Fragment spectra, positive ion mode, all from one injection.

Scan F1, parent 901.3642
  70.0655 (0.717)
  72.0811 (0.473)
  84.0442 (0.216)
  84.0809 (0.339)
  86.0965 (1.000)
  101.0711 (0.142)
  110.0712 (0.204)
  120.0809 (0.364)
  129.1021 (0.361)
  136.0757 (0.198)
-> Fragments with one fitting formula: 136.0757 C8H10NO+, 120.0809 C8H10N+, 110.0712 C5H8N3+, 101.0711 C4H9N2O+, 86.0965 C5H12N+, 84.0809 C5H10N+, 84.0442 C4H6NO+, 72.0811 C4H10N+, 70.0655 C4H8N+. Possible markers: 136.0757 (tyrosine immonium), 120.0809 (phenylalanine immonium), 110.0712 (histidine immonium). Retention time: 246 s.

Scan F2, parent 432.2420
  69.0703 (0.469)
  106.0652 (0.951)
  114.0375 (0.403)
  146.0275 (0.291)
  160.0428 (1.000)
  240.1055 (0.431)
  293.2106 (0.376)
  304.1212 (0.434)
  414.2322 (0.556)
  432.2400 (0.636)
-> Likely formula C21H37NO6S ([M+H]+, ion C21H38NO6S+). Estimated probability 0.75. Retention time: 245 s.
Peak assignments: 69.0703: C5H9+; 106.0652: C7H8N+; 114.0375: C5H8NS+; 146.0275: C5H8NO2S+; 160.0428: C6H10NO2S+; 240.1055: C12H18NO2S+ (C9H20O4 lost); 293.2106: C18H29O3+ (C3H9NO3S lost); 304.1212: C13H22NO5S+ (C8H16O lost); 414.2322: C21H36NO5S+ (H2O lost); 432.2400: C21H38NO6S+ precursor

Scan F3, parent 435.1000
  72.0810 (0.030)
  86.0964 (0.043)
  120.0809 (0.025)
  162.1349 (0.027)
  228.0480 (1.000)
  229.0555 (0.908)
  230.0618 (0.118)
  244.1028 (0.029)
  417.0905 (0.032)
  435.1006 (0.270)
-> Tentative formulas, best first: C23H19N2O5S+ 0.10. Retention time: 247 s.

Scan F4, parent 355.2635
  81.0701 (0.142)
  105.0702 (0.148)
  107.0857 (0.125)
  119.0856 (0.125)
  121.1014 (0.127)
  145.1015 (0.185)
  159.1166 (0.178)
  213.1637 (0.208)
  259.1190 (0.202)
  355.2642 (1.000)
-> Fragments with one fitting formula: 159.1166 C12H15+, 145.1015 C11H13+, 121.1014 C9H13+, 119.0856 C9H11+, 107.0857 C8H11+, 105.0702 C8H9+, 81.0701 C6H9+. Retention time: 244 s.

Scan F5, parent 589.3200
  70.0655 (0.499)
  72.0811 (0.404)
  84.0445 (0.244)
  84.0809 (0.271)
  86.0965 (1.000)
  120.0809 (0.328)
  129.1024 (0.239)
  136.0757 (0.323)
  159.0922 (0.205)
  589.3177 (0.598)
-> Fragments with one fitting formula: 159.0922 C10H11N2+, 136.0757 C8H10NO+, 129.1024 C6H13N2O+, 120.0809 C8H10N+, 86.0965 C5H12N+, 84.0809 C5H10N+, 84.0445 C4H6NO+, 72.0811 C4H10N+, 70.0655 C4H8N+. Possible markers: 159.0922 (tryptophan immonium), 136.0757 (tyrosine immonium), 120.0809 (phenylalanine immonium). Tentative formulas, best first: C25H45N6O10+ 0.11. Retention time: 241 s.

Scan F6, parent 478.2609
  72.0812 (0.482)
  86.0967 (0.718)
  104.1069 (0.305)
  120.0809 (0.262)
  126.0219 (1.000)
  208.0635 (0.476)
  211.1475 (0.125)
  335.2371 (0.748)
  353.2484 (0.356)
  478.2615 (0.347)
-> The ion is C26H40NO5S+. Class: Steroids and steroid derivatives. Estimated probability 0.99. Retention time: 246 s.
Ranked candidates for C26H43NO7S [M+H-2H2O]+: 7-oxo-taurodeoxycholate, CC(CCC(=O)NCCS(=O)(=O)O)C1CCC2C3C(=O)CC4CC(O)CCC4(C)C3CC(O)C12C: 12%; something else: 88%
Peak assignments: 72.0812: C4H10N+; 86.0967: C5H12N+; 104.1069: C5H14NO+; 120.0809: C8H10N+; 126.0219: C2H8NO3S+; 208.0635: C7H14NO4S+; 211.1475: C16H19+; 335.2371: C24H31O+ (C2H9NO4S lost); 353.2484: C24H33O2+ (C2H7NO3S lost); 478.2615: C26H40NO5S+ precursor

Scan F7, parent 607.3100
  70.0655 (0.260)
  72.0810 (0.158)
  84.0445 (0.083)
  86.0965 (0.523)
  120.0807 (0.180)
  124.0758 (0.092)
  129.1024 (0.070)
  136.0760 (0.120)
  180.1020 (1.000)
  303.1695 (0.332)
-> Ion formula probably C33H43N4O7+. This scan alone may not settle the call. Estimated probability 0.78. Retention time: 243 s.
Peak assignments: 70.0655: C4H8N+; 72.0810: C4H10N+; 84.0445: C4H6NO+; 86.0965: C5H12N+; 120.0807: C8H10N+; 124.0758: C7H10NO+; 129.1024: C6H13N2O+; 136.0760: C8H10NO+; 180.1020: C10H14NO2+; 303.1695: C17H23N2O3+

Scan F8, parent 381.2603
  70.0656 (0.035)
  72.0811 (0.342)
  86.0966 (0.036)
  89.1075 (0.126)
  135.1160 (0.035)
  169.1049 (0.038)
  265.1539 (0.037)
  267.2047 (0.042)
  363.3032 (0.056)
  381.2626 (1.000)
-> Fragments with one fitting formula: 89.1075 C4H13N2+, 86.0966 C5H12N+, 72.0811 C4H10N+, 70.0656 C4H8N+. Tentative formulas, best first: C18H41N2O2S2+ 0.17; C18H33N6O3+ 0.09. Retention time: 249 s.

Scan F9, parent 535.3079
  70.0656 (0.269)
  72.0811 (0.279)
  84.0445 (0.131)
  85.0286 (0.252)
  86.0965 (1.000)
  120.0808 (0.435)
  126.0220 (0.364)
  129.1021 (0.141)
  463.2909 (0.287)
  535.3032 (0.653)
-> Fragments with one fitting formula: 120.0808 C8H10N+, 86.0965 C5H12N+, 85.0286 C4H5O2+, 84.0445 C4H6NO+, 72.0811 C4H10N+, 70.0656 C4H8N+. Possible markers: 120.0808 (phenylalanine immonium), 86.0965 (leucine or isoleucine immonium), 70.0656 (proline immonium). Retention time: 248 s.

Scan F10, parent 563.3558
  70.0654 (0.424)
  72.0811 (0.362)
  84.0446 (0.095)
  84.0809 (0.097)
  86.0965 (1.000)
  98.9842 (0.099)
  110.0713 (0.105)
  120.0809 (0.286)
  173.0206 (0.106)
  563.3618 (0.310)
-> Fragments with one fitting formula: 120.0809 C8H10N+, 110.0713 C5H8N3+, 86.0965 C5H12N+, 84.0809 C5H10N+, 84.0446 C4H6NO+, 72.0811 C4H10N+, 70.0654 C4H8N+. Possible markers: 120.0809 (phenylalanine immonium), 86.0965 (leucine or isoleucine immonium), 70.0654 (proline immonium). Retention time: 244 s.

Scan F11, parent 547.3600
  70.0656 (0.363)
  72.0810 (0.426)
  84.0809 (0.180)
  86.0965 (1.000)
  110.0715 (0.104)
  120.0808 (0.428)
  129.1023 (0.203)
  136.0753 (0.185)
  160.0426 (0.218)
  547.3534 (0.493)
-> Ion formula probably C30H48N3O6+. What was isolated is the M+1 isotope of that ion. Estimated probability 0.57. Retention time: 242 s.

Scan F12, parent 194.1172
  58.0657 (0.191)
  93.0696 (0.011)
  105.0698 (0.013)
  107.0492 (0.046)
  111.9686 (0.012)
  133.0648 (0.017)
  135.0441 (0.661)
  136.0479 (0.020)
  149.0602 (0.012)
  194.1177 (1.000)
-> Tentatively (4-carboxyphenyl)methyl-trimethylazanium, C[N+](C)(C)Cc1ccc(C(=O)O)cc1 or a related isomer (C11H16NO2, [M]+). Estimated probability 0.52. Retention time: 249 s.
Ranked candidates for C11H16NO2 [M]+: (4-carboxyphenyl)methyl-trimethylazanium, C[N+](C)(C)Cc1ccc(C(=O)O)cc1: 35%; (3-carboxyphenyl)methyl-trimethylazanium, C[N+](C)(C)Cc1cccc(C(=O)O)c1: 6%; something else: 59%
Peak assignments: 58.0657: C3H8N+ (C8H8O2 lost); 107.0492: C7H7O+ (C4H9NO lost); 135.0441: C8H7O2+ (C3H9N lost); 194.1177: C11H16NO2+ precursor

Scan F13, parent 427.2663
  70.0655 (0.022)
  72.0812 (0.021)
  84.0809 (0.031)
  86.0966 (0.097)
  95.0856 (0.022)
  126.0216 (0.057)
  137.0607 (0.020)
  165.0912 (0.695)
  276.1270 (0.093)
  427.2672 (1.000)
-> Fragments with one fitting formula: 86.0966 C5H12N+. Retention time: 250 s.

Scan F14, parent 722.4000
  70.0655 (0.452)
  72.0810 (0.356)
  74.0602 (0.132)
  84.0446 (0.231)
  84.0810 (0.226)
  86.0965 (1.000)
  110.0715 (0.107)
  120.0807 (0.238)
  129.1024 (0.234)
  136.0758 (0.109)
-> Fragments with one fitting formula: 136.0758 C8H10NO+, 129.1024 C6H13N2O+, 120.0807 C8H10N+, 110.0715 C5H8N3+, 86.0965 C5H12N+, 84.0810 C5H10N+, 84.0446 C4H6NO+, 74.0602 C3H8NO+, 72.0810 C4H10N+, 70.0655 C4H8N+. Possible markers: 120.0807 (phenylalanine immonium), 86.0965 (leucine or isoleucine immonium), 84.0810 (lysine or pipecolate immonium). Retention time: 245 s.

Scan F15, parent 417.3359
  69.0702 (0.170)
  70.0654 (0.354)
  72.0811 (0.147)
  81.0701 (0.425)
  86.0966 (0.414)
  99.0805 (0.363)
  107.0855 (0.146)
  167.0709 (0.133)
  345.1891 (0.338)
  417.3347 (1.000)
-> Fragments with one fitting formula: 167.0709 C9H11O3+, 107.0855 C8H11+, 99.0805 C6H11O+, 86.0966 C5H12N+, 81.0701 C6H9+, 72.0811 C4H10N+, 70.0654 C4H8N+, 69.0702 C5H9+. Possible markers: 86.0966 (leucine or isoleucine immonium), 70.0654 (proline immonium). Retention time: 246 s.

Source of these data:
Species: Mus musculus
Acquired on: Q Exactive
Extract: methanol-water (1:1)
Material: caecum
Method: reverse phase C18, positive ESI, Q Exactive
Title: ABX 3D Mouse Plates 1-16
Keywords: 3DMouse
Repository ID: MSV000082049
